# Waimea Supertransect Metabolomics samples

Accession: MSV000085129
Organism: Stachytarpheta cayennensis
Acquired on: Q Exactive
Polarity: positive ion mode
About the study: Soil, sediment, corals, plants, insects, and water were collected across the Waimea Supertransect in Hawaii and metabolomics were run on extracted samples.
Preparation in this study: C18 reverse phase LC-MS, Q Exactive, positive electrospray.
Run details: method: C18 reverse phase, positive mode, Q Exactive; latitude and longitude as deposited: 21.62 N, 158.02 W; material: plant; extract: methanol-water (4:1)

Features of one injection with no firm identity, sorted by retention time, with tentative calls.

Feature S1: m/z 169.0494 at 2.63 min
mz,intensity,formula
98.037,1,
111.008,7,C5H3O3+
126.031,14,C6H6O3+•
141.054,100,C7H9O3+
169.049,65,precursor
Annotation: Tentatively 2,6-Dimethoxyquinone, COC1=CC(=O)C=C(OC)C1=O (C8H8O4, [M+H]+).
Candidates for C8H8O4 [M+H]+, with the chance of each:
- 58% 2,6-Dimethoxyquinone, COC1=CC(=O)C=C(OC)C1=O
- 6% 3-methoxy-6-methylcyclohex-5-ene-1,2,4-trione, COC1C(=O)C=C(C)C(=O)C1=O
- 36% something else

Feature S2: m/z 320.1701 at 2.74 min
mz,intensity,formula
91.055,100,C7H7+
114.055,30,
116.071,8,
122.151,7,
123.045,10,C7H7O2+
131.886,6,
141.017,6,C6H5O4+
158.080,7,
159.043,7,
163.075,7,C10H11O2+
165.055,9,C9H9O3+
188.070,19,C11H10NO2+
193.050,16,
207.066,17,C11H11O4+
221.021,6,
225.075,54,C11H13O5+
247.058,44,
272.908,6,
279.048,12,
279.084,8,
Annotation: Tentative composition C14H26NO7+. This scan alone may not settle the call.

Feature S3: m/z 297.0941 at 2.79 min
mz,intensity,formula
79.055,4,
107.086,3,
135.081,5,C9H11O+
152.127,3,
163.037,18,C7H8NaO3+
195.063,7,C8H12NaO4+
209.081,4,
232.928,13,
247.057,69,
250.938,4,
265.068,100,C11H14NaO6+
297.094,92,precursor
Annotation: Tentative composition C12H18NaO7+.

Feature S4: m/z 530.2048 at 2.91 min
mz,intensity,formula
85.029,1,
105.070,2,
122.027,18,C3H8NO2S+
133.065,8,C9H9O+
177.054,13,C10H9O3+
195.065,100,C10H11O4+
199.112,29,C14H15O+
201.127,2,
211.111,2,
227.107,1,
229.085,2,
229.122,58,C15H17O2+
247.133,1,
321.097,6,C16H17O7+
350.142,6,C18H24NO4S+
Annotation: Likely formula C24H35NO10S ([M+H]+, ion C24H36NO10S+). Class: Organooxygen compounds.

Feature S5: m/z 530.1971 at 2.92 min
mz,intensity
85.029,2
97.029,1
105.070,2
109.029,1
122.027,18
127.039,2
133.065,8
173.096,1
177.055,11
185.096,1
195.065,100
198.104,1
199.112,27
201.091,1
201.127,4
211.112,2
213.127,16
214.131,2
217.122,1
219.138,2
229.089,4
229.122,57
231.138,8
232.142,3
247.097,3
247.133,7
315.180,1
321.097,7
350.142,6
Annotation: Candidate ion formulas, none certain: C22H32N3O12+, score 0.33.

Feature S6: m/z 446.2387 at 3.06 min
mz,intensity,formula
85.029,8,C4H5O2+
87.045,9,C4H7O2+
89.060,12,C4H9O2+
97.029,100,C5H5O2+
103.039,18,C4H7O3+
105.070,4,C8H9+
107.086,5,C8H11+
115.039,10,C5H7O3+
119.086,5,C9H11+
131.049,23,C9H7O+
133.086,7,C6H13O3+
133.101,10,C10H13+
145.101,6,C11H13+
147.117,4,
157.101,5,C12H13+
159.117,7,C12H15+
161.132,3,
163.075,11,C10H11O2+
171.117,11,C13H15+
173.045,7,C7H9O5+
173.132,27,C13H17+
175.148,5,C13H19+
177.128,4,
185.133,8,C14H17+
187.148,17,C14H19+
191.056,4,
197.132,5,C15H17+
203.143,7,C14H19O+
213.128,3,
215.143,23,C15H19O+
231.137,8,C15H19O2+
233.154,20,C15H21O2+
249.148,15,C15H21O3+
251.164,21,C15H23O3+
269.174,9,C15H25O4+
393.187,3,
Annotation: Tentative composition C21H36NO9+.

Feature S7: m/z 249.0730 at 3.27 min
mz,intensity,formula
185.132,1,
191.070,2,
198.103,1,
199.036,60,
201.128,1,
203.068,10,C10H12NaO3+
213.052,13,
213.127,5,
231.063,100,C11H12NaO4+
231.137,2,
249.073,15,precursor
Annotation: Tentatively Genipin, COC(=O)C1=COC(O)C2C(CO)=CCC12 (C11H14O5, [M+Na]+). Class: Prenol lipids.
Candidates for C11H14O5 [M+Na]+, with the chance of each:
- 58% Genipin, COC(=O)C1=COC(O)C2C(CO)=CCC12
- 7% COC(=O)C1=C2CCC(C)=C2C(O)OC1O
- 35% something else

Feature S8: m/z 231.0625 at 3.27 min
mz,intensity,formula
105.070,3,
106.073,1,
133.065,1,
142.078,1,
143.086,3,
157.101,7,
161.096,1,
165.091,2,
170.109,5,
171.116,2,
185.133,9,
198.104,5,
199.036,100,C10H8NaO3+
201.128,3,
203.068,16,C10H12NaO3+
213.052,30,C11H10NaO3+
213.127,21,
231.063,62,precursor
Annotation: Tentative composition C11H12NaO4+.

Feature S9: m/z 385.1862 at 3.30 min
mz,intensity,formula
81.070,2,
83.050,3,
85.029,3,
85.065,2,
95.086,9,C7H11+
97.029,24,C5H5O2+
105.070,8,C8H9+
107.086,6,C8H11+
109.065,2,
113.024,2,
119.086,8,C9H11+
121.101,5,C9H13+
123.081,25,C8H11O+
123.117,3,
131.086,2,
133.065,5,C9H9O+
133.101,5,C10H13+
143.034,3,
143.086,2,
145.101,5,C11H13+
147.080,3,
147.117,8,C11H15+
149.096,22,C10H13O+
151.075,25,C9H11O2+
161.044,3,
161.096,3,
161.132,20,C12H17+
165.127,13,C11H17O+
171.117,11,C13H15+
174.104,2,
179.143,5,C12H19O+
189.127,84,C13H17O+
207.138,100,C13H19O2+
225.148,7,C13H21O3+
231.063,6,
235.133,3,
Annotation: Likely formula C19H28O8 ([M+H]+, ion C19H29O8+).

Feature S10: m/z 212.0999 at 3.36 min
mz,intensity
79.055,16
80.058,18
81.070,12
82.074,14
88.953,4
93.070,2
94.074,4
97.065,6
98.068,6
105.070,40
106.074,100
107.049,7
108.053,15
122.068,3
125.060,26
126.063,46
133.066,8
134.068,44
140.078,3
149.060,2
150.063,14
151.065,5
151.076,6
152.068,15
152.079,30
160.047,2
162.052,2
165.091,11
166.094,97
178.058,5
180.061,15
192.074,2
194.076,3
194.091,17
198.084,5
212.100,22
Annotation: Ion formula C11H15O4+; adduct and structure open. What was isolated is the M+1 isotope of that ion.

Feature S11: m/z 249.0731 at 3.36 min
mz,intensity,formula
81.070,2,
97.065,1,
131.086,5,C10H11+
175.075,2,
185.133,2,
191.070,2,
198.104,1,
199.036,61,
203.068,9,C10H12NaO3+
213.052,12,
213.127,5,
231.063,100,C11H12NaO4+
231.138,3,
249.073,14,precursor
Annotation: Tentatively Genipin, COC(=O)C1=COC(O)C2C(CO)=CCC12 (C11H14O5, [M+Na]+). Class: Prenol lipids.
Candidates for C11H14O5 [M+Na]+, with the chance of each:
- 58% Genipin, COC(=O)C1=COC(O)C2C(CO)=CCC12
- 7% COC(=O)C1=C2CCC(C)=C2C(O)OC1O
- 35% something else

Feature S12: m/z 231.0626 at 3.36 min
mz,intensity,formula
79.055,2,
81.070,10,C6H9+
91.055,5,C7H7+
93.070,5,C7H9+
95.086,2,
105.070,5,C8H9+
107.086,19,C8H11+
109.029,1,
129.070,3,
131.086,18,
143.085,4,
145.101,17,
151.075,3,
157.101,8,
159.117,7,
161.096,2,
170.109,5,
171.080,3,
171.117,2,
175.075,5,
175.149,2,
183.080,2,
185.096,3,
185.133,15,
187.112,2,
188.120,3,
189.090,2,
195.117,2,
198.104,7,
199.036,100,C10H8NaO3+
201.127,2,
203.068,14,C10H12NaO3+
203.143,6,
213.052,36,C11H10NaO3+
213.127,38,
231.063,64,precursor
Annotation: Likely formula C11H12O4 ([M+Na]+, ion C11H12NaO4+).

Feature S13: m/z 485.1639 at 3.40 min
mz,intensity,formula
81.070,2,C6H9+
85.029,11,C4H5O2+
93.070,3,C7H9+
95.086,6,C7H11+
97.029,4,C5H5O2+
105.019,2,C3H5O4+
105.070,4,C8H9+
107.086,4,C8H11+
109.029,3,C6H5O2+
109.102,3,C8H13+
119.085,5,C9H11+
121.065,3,C8H9O+
121.101,3,C9H13+
127.039,6,C6H7O3+
133.101,3,C10H13+
145.029,5,C9H5O2+
145.101,6,C11H13+
147.117,3,C11H15+
159.117,7,C12H15+
161.133,3,C12H17+
173.132,6,C13H17+
175.148,3,C13H19+
177.055,24,C10H9O3+
187.148,2,C14H19+
201.164,13,C15H21+
208.096,6,
219.100,3,C11H16NaO3+
219.174,12,C15H23O+
237.110,6,C11H18NaO4+
237.184,6,C15H25O2+
245.063,3,C8H14NaO7+
289.053,4,C9H14NaO9+
381.151,5,
399.161,12,
441.172,52,
485.162,100,precursor
Annotation: Likely formula C20H30O12 ([M+Na]+, ion C20H30NaO12+).

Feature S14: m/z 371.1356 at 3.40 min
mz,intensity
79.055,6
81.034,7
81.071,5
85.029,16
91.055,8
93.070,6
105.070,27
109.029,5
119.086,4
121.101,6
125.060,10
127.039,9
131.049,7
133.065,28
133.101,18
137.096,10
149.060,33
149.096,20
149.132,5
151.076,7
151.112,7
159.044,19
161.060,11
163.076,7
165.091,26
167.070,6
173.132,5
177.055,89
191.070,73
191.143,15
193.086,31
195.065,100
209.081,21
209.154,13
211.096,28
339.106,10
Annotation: Small ions: 173.132 C13H17+, 151.112 C10H15O+, 149.096 C10H13O+, 137.096 C9H13O+, 133.101 C10H13+, 127.039 C6H7O3+, 125.060 C7H9O2+, 121.101 C9H13+, 105.070 C8H9+, 93.070 C7H9+, 91.055 C7H7+, 85.029 C4H5O2+, 81.034 C5H5O+. Candidate ion formulas, none certain: C14H27O9S+, score 0.25.

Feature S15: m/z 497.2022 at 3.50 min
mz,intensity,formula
81.070,5,C6H9+
85.029,10,C4H5O2+
93.070,9,C7H9+
95.086,6,C7H11+
97.029,7,C5H5O2+
105.070,10,C8H9+
107.086,5,C8H11+
119.086,11,C9H11+
123.080,6,C8H11O+
127.039,9,C6H7O3+
131.086,13,C10H11+
143.085,7,C11H11+
145.101,20,C11H13+
147.080,10,C10H11O+
157.101,12,C12H13+
159.080,11,C11H11O+
159.117,16,C12H15+
161.096,5,C11H13O+
171.117,5,C13H15+
173.096,16,C12H13O+
173.132,20,C13H17+
175.112,5,C12H15O+
185.132,11,C14H17+
187.112,16,C13H15O+
187.148,26,C14H19+
189.127,7,C13H17O+
197.132,7,C15H17+
201.127,84,C14H17O+
203.143,13,C14H19O+
213.127,25,C15H17O+
215.143,100,C15H19O+
219.138,5,C14H19O2+
231.138,38,C15H19O2+
249.148,29,C15H21O3+
273.071,9,
497.200,10,precursor
Annotation: Likely formula C24H32O11 ([M+H]+, ion C24H33O11+).

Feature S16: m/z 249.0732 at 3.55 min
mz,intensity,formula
81.070,1,
105.070,1,
109.029,1,
119.086,1,
131.085,1,
143.086,1,
145.101,1,
147.080,1,
157.101,2,
159.080,1,
159.117,2,
161.096,3,
171.117,1,
173.096,2,
173.132,1,
174.104,3,
175.112,1,
185.133,1,
187.112,1,
189.127,9,
198.104,1,
199.036,61,
201.127,3,
203.068,10,C10H12NaO3+
203.143,2,
213.052,12,
213.127,4,
231.063,100,C11H12NaO4+
231.138,5,
249.073,16,precursor
Annotation: Tentatively Genipin, COC(=O)C1=COC(O)C2C(CO)=CCC12 (C11H14O5, [M+Na]+). Class: Prenol lipids.
Candidates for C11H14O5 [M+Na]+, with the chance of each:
- 58% Genipin, COC(=O)C1=COC(O)C2C(CO)=CCC12
- 7% COC(=O)C1=C2CCC(C)=C2C(O)OC1O
- 35% something else
